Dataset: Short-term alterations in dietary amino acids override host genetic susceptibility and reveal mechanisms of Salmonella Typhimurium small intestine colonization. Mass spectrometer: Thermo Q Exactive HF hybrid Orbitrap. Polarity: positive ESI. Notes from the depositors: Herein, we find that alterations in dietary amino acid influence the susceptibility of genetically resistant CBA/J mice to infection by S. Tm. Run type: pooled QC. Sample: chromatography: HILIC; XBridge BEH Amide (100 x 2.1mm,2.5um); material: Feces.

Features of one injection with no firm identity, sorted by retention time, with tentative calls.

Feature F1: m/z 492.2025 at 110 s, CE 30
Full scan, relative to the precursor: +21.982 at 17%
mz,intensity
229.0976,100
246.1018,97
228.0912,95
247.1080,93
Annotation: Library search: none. No confident formula.

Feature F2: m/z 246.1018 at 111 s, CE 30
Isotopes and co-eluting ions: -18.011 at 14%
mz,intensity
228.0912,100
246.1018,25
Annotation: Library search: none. No confident formula. Precursor loses H2O to 228.0912.

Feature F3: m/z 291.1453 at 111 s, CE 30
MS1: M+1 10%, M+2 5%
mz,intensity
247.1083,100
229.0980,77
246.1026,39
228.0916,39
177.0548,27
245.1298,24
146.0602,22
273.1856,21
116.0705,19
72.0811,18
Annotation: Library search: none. No confident formula. Fragments with one fitting formula: 116.0705 C5H10NO2+, 72.0811 C4H10N+.

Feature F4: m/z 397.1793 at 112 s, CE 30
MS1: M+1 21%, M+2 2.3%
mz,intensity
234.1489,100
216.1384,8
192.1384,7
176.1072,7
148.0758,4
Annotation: Ion C19H29N2O5S+, likely [M+H]+ of C19H28N2O5S; structure open. Class: Carboxylic acids and derivatives. Confidence 0.70.
Peaks:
  234.1489: C14H20NO2+
  216.1384: C14H18NO+
  192.1384: C12H18NO+
  176.1072: C11H14NO+
  148.0758: C9H10NO+

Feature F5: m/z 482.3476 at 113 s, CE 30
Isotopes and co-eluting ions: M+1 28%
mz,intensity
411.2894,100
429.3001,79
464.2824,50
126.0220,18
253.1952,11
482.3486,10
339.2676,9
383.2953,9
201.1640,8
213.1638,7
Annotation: Ion C27H48NO6+, likely [M+NH4]+ of C27H44O6; structure open. Confidence 0.72.
Peaks:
  482.3486: C27H48NO6+ (precursor)
  429.3001: C27H41O4+ loss of 2 H2O + NH3
  411.2894: C27H39O3+ loss of H9NO3
  383.2953: C26H39O2+ loss of CH9NO4
  339.2676: C24H35O+
  253.1952: C19H25+
  213.1638: C16H21+
  201.1640: C15H21+

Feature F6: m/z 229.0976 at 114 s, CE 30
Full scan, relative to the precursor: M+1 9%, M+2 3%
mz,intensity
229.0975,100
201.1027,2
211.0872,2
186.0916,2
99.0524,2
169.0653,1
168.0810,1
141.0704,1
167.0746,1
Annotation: Ion C13H13N2O2+, likely [M+H-H2O]+ of C13H14N2O3; structure open. This ion alone may not settle the call. Confidence 0.78.
Peaks:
  229.0975: C13H13N2O2+ (precursor)
  211.0872: C13H11N2O+ loss of H2O
  201.1027: C12H13N2O+ loss of CO
  186.0916: C12H12NO+ loss of HNCO
  169.0653: C12H9O+ loss of CH4N2O
  168.0810: C12H10N+ loss of CH3NO2
  141.0704: C11H9+ loss of C2H4N2O2

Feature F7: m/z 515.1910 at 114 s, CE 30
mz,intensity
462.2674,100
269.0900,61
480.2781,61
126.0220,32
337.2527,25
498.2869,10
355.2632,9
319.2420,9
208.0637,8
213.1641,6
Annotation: Tentative composition C26H28N4NaO6+. This ion alone may not settle the call. Some main peaks are unassigned, so the spectrum may be mixed. The spectrum may be mixed.

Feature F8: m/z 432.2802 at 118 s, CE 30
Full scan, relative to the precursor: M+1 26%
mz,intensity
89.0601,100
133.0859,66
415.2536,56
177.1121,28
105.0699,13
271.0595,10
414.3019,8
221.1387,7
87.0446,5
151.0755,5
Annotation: Likely Nonaethylene glycol, OCCOCCOCCOCCOCCOCCOCCOCCOCCO (C18H38O10, [M+NH4]+). Confidence 0.85.
Possible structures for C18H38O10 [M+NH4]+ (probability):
  85% Nonaethylene glycol, OCCOCCOCCOCCOCCOCCOCCOCCOCCO
  15% none of these
Peaks:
  415.2536: C18H39O10+ loss of NH3
  221.1387: C10H21O5+ (piece *CCOCCOCCOCCOCCO)
  177.1121: C8H17O4+ (piece *CCOCCOCCOCCO)
  151.0755: C9H11O2+
  133.0859: C6H13O3+ (piece *CCOCCOCCO)
  105.0699: C8H9+
  89.0601: C4H9O2+ (piece *CCOCCO)
  87.0446: C4H7O2+
